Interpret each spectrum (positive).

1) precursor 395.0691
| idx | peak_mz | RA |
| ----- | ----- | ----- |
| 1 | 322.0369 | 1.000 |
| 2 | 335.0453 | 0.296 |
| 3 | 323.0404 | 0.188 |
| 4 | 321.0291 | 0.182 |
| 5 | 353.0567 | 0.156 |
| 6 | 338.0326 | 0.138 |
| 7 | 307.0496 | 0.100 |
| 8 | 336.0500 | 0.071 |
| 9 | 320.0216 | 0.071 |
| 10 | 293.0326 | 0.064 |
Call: Likely iron adduct ion: FeC16H21NO7+. Confidence 0.61. RT 3.5 min.

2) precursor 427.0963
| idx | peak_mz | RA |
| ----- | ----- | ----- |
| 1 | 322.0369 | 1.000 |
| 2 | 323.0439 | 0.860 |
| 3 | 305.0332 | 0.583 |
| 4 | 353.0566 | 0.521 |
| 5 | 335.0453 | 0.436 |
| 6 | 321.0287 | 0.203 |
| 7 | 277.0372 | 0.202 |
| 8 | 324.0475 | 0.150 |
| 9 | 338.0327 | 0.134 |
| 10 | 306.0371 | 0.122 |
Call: Likely iron adduct ion: FeC14H29NO8S+. Confidence 0.58. RT 3.5 min.

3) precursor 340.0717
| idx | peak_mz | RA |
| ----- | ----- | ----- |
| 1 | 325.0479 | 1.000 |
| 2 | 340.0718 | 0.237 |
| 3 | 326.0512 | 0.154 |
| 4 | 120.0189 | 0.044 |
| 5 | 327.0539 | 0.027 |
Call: Unassigned. RT 3.6 min.

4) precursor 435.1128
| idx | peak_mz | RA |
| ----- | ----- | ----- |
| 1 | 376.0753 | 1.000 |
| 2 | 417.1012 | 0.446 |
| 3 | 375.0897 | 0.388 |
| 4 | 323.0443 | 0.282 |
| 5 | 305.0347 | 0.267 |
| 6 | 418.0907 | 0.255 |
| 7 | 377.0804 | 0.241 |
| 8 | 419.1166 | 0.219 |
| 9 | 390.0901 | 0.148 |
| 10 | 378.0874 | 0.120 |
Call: Precursor loses H2O to 417.1012, CH3NO to 390.0901, C2H4O2 to 375.0897. RT 3.7 min.

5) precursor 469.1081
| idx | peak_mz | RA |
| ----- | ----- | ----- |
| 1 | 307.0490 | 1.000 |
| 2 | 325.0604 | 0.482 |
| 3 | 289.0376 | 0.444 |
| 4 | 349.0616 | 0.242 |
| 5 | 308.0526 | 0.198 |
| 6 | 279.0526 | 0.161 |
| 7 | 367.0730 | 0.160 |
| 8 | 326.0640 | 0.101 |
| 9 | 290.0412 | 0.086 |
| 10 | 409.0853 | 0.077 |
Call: Candidate ion formulas, none certain: C23H21N2O7S+ (score 0.29, explains 98%). RT 3.7 min.

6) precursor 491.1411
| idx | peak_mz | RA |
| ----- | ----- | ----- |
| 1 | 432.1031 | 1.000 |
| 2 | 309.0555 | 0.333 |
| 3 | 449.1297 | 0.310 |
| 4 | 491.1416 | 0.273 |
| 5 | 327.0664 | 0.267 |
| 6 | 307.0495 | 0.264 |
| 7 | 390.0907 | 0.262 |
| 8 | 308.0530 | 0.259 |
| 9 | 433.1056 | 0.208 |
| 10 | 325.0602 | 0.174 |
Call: Precursor loses C2H2O to 449.1297. RT 3.7 min.

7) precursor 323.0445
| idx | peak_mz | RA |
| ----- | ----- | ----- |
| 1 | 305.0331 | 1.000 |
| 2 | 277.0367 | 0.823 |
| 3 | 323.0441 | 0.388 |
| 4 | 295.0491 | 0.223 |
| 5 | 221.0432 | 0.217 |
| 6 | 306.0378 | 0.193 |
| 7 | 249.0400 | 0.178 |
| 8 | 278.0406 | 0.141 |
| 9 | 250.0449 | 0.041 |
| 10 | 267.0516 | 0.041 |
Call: Precursor loses H2O to 305.0331, CO to 295.0491. RT 3.8 min.

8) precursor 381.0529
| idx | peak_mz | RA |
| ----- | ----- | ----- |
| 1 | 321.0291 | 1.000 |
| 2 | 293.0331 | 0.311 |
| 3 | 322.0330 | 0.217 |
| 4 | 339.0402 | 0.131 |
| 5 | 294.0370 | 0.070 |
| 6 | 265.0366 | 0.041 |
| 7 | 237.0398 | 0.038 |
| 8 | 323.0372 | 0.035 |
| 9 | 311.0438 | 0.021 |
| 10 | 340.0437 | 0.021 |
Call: Likely metal adduct ion. Confidence 0.53. RT 3.8 min.

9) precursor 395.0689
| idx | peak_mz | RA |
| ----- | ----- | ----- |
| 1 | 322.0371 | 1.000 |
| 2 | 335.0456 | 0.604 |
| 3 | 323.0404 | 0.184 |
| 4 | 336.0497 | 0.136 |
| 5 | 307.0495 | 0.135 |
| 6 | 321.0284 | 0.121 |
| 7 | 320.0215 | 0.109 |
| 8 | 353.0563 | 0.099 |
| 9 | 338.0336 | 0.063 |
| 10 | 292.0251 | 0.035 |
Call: Likely iron adduct ion: FeC16H21NO7+. Confidence 0.61. RT 3.9 min.

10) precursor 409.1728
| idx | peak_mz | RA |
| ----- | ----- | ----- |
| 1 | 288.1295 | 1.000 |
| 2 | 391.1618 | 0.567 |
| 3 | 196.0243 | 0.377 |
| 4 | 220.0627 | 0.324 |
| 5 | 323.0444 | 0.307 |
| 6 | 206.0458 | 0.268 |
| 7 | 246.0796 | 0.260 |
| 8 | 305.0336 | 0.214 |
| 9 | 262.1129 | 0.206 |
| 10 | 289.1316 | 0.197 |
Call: Precursor loses H2O to 391.1618. RT 4.1 min.

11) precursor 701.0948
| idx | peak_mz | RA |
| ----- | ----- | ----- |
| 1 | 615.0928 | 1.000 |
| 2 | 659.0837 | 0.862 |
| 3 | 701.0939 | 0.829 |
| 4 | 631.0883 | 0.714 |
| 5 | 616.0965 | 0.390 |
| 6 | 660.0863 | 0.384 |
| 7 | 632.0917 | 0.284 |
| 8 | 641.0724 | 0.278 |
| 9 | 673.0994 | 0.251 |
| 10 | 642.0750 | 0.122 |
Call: Precursor loses CO to 673.0994, C2H2O to 659.0837, C2H4O2 to 641.0724, C3H2O3 to 615.0928. RT 4.1 min.

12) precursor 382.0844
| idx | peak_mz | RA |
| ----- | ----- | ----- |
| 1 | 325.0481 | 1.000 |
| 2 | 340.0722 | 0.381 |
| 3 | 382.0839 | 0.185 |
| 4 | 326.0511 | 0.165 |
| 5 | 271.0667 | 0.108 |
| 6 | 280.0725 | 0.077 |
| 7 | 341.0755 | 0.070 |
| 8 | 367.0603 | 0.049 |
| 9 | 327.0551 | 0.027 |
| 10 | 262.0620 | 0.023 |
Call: Ion formula probably C17H15F3N3O2S+. RT 4.1 min.

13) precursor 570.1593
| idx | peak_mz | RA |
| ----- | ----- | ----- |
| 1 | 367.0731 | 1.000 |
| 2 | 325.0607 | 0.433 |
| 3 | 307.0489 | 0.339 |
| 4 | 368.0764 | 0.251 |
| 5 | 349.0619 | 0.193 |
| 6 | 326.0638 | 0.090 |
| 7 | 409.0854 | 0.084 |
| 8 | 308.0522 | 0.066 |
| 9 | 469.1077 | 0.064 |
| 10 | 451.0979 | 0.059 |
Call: Candidate ion formulas, none certain: C32H28NO7S+ (score 0.15, explains 93%). RT 4.2 min.

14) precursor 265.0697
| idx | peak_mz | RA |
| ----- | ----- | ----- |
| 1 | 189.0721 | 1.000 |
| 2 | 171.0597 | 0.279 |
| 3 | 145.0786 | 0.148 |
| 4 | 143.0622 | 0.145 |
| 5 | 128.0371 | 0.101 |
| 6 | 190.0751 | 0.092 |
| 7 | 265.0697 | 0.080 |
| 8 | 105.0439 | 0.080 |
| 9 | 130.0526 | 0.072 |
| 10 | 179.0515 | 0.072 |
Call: By mass alone: 105.0439 C6H5N2+. RT 4.2 min.

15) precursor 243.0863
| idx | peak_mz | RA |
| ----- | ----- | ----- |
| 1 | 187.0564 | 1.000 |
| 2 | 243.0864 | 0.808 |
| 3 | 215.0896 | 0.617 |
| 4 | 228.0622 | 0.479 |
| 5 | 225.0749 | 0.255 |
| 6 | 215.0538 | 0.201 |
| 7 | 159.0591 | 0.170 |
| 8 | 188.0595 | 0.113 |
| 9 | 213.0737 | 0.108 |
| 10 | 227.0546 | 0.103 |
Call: Precursor loses H2O to 225.0749, C2H4 to 215.0538. RT 4.2 min.

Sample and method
Organism: Boletopsis grisea group
Acquired on: impact HD
Material: mushroom fruiting body tissue
Setting: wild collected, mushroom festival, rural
Extract: methanol
Data set: Mount Pisgah Mushrooms 2019 Samples
MassIVE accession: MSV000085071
